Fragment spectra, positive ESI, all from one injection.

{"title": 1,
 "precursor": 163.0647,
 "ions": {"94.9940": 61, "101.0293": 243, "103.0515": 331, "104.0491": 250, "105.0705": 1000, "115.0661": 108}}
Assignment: Fragments with one fitting formula: 105.0705 C8H9+. No formula scored well. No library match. It comes off at 405 s.

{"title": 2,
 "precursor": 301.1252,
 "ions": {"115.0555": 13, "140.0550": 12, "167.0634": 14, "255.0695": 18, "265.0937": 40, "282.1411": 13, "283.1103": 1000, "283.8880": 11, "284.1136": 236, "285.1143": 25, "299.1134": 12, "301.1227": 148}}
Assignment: Tentative formulas, best first: C21H17O2+ (42% of fragment height). The first would be C21H16O2 as [M+H]+. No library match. It comes off at 417 s.

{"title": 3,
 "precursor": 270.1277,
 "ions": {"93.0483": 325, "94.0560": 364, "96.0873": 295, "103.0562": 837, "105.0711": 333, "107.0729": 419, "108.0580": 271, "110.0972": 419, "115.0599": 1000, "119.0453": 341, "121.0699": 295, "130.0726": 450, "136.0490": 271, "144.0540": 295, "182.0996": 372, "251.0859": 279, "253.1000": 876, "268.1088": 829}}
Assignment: Neutral losses: NH3 to 253.1000. Fragments with one fitting formula: 110.0972 C7H12N+, 105.0711 C8H9+. No formula scored well. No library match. It comes off at 397 s.

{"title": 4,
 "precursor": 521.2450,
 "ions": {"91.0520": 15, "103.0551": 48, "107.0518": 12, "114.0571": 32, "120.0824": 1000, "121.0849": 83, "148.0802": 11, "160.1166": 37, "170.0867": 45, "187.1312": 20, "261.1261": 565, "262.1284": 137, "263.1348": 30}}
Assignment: The ion is C28H33N4O6+. Some main peaks are unassigned, so the spectrum may be mixed. It comes off at 406 s.

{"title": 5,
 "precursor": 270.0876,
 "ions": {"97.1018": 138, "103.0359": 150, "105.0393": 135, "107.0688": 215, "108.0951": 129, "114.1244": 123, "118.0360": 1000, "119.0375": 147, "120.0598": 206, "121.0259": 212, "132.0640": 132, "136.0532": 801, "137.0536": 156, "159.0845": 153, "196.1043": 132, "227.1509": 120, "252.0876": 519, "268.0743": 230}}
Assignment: Fragments with one fitting formula: 97.1018 C7H13+. No formula scored well. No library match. It comes off at 448 s.

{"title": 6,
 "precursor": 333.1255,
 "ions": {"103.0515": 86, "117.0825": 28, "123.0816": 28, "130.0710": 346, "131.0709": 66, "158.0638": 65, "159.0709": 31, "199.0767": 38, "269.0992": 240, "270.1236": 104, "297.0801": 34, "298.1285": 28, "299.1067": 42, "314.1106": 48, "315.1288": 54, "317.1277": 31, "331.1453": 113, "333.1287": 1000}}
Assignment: Fragments with one fitting formula: 131.0709 C6H11O3+, 123.0816 C8H11O+. No formula scored well. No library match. It comes off at 391 s.

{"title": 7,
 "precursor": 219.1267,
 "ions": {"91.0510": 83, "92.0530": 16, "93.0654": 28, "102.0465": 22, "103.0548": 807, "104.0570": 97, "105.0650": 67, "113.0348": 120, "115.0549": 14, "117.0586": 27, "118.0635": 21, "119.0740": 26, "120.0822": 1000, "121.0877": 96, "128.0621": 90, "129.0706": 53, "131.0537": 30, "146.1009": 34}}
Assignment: No formula scored well. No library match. It comes off at 429 s.

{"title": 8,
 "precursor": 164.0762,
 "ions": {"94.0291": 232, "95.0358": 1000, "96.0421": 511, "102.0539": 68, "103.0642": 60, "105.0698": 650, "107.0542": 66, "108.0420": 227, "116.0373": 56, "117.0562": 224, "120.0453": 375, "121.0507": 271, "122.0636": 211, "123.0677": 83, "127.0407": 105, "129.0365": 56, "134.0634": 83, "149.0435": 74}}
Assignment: Neutral losses: C2H2O to 122.0636. No formula scored well. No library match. It comes off at 419 s.

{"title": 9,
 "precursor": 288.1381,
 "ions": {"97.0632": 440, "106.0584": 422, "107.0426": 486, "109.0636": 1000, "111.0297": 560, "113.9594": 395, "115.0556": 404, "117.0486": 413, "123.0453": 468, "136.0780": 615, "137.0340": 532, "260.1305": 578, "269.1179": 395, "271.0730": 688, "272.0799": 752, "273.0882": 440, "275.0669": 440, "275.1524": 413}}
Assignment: Fragments with one fitting formula: 123.0453 C7H7O2+. No formula scored well. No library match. It comes off at 456 s.

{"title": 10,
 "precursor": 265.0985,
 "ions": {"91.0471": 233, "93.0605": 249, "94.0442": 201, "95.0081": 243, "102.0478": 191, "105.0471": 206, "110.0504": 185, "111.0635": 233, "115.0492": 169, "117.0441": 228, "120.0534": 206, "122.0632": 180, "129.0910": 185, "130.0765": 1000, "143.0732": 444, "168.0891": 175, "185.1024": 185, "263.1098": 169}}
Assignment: Ion formula probably C16H13N2O2+. Another ion of the same compound would help confirm this. It comes off at 380 s.

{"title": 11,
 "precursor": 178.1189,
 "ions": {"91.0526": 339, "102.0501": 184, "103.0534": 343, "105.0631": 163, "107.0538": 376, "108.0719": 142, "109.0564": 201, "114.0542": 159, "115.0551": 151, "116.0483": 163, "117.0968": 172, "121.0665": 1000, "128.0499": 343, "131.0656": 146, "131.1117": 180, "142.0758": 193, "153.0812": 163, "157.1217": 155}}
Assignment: No formula scored well. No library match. It comes off at 472 s.

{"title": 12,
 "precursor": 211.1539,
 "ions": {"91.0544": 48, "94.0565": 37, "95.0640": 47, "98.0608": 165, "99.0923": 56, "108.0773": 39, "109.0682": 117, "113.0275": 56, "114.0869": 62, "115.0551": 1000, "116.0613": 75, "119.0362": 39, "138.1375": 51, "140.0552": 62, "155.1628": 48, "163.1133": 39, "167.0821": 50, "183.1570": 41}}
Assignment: Fragments with one fitting formula: 99.0923 C5H11N2+. No formula scored well. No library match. It comes off at 441 s.

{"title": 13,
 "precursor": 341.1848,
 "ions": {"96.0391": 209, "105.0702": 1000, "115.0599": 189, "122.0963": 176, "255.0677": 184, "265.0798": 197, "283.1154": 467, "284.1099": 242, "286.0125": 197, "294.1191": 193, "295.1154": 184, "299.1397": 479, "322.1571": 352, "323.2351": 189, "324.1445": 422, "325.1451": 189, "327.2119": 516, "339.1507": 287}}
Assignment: Fragments with one fitting formula: 122.0963 C8H12N+, 105.0702 C8H9+. No formula scored well. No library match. It comes off at 379 s.

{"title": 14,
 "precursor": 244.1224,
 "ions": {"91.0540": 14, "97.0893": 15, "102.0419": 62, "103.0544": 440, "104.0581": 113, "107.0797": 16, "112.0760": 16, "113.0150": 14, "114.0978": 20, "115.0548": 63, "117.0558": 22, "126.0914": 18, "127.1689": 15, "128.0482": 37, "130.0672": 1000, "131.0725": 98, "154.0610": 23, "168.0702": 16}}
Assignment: No formula scored well. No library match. It comes off at 383 s.

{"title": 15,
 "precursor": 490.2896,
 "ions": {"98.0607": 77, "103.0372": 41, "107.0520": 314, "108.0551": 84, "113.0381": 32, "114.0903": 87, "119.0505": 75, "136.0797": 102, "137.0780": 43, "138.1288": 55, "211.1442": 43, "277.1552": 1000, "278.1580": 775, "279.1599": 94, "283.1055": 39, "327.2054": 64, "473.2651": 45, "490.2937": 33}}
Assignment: Fragments with one fitting formula: 138.1288 C9H16N+, 98.0607 C5H8NO+. No formula scored well. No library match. It comes off at 466 s.

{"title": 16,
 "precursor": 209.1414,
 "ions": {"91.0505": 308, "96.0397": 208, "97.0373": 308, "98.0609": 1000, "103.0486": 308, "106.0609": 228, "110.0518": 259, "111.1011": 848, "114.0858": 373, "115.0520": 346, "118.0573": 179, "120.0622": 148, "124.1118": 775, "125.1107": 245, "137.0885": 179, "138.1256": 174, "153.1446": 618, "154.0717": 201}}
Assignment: Fragments with one fitting formula: 124.1118 C8H14N+, 98.0609 C5H8NO+. No formula scored well. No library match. It comes off at 462 s.

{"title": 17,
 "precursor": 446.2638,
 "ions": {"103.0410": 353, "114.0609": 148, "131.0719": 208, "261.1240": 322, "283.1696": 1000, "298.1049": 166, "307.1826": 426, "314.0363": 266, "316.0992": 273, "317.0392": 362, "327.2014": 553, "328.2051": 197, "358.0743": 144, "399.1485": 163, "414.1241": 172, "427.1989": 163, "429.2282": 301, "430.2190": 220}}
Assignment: No formula scored well. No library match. It comes off at 440 s.

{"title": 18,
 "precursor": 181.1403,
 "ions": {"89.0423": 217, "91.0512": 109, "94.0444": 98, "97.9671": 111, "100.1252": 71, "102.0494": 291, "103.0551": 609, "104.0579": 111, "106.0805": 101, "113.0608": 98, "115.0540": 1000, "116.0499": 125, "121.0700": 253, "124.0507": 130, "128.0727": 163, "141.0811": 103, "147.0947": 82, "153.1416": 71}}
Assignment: No formula scored well. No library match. It comes off at 452 s.

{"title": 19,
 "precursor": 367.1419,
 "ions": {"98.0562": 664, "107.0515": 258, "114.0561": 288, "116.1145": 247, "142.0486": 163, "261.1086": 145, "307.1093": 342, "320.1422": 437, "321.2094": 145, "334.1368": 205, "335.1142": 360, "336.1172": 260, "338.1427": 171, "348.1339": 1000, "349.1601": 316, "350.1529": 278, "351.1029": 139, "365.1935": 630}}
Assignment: Neutral losses: CH4O to 335.1142. Fragments with one fitting formula: 114.0561 C5H8NO2+. No formula scored well. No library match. It comes off at 451 s.

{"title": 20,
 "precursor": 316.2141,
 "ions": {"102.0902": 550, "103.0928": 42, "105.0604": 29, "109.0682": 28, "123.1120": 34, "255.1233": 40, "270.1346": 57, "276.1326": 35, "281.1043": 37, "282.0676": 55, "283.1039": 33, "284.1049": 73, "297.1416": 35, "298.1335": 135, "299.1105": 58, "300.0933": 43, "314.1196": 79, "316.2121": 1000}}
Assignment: Ion formula probably C16H30NO5+. It comes off at 359 s.

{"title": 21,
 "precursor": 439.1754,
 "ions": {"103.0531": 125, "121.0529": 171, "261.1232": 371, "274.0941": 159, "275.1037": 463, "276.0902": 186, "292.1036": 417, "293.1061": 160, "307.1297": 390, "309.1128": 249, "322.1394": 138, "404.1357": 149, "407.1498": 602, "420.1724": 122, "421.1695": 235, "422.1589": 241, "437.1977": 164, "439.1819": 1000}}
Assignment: Neutral losses: H2O + NH3 to 404.1357, C5H8O4 to 307.1297. No formula scored well. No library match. It comes off at 441 s.

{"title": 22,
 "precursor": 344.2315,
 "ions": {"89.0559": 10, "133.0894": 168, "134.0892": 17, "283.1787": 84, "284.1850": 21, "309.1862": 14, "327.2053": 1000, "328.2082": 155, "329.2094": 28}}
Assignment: Ion formula probably C14H34NO8+. This spectrum alone may not be enough to confirm it. It comes off at 367 s.

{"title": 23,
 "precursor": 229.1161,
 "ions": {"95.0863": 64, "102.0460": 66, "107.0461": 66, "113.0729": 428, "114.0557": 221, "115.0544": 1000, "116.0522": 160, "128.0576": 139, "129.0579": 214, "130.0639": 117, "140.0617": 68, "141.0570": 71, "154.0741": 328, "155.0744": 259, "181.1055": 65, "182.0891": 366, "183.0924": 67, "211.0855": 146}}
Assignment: No formula scored well. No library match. It comes off at 362 s.

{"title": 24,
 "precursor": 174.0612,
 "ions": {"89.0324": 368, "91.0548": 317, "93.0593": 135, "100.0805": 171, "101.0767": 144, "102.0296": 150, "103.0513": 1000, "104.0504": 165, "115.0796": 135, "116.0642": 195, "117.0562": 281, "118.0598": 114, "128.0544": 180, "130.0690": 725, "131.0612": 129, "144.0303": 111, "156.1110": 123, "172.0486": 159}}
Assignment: Neutral losses: CO2 to 130.0690, CH2O2 to 128.0544. No formula scored well. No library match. It comes off at 379 s.

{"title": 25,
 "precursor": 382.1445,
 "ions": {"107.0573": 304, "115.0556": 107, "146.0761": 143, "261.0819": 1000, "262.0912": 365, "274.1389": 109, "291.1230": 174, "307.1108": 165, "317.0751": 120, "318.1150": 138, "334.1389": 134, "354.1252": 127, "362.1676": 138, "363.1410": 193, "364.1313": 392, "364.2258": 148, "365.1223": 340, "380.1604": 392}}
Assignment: Neutral losses: H2O to 364.1313, CH4S to 334.1389, C2H5NO2 to 307.1108. No formula scored well. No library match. It comes off at 459 s.

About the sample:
Acquired on: micrOTOF-Q II
Preparation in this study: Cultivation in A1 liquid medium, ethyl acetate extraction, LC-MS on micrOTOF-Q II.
Material: culture extract
Run type: medium control
Extract: ethyl acetate
Medium: A1 liquid medium
Project: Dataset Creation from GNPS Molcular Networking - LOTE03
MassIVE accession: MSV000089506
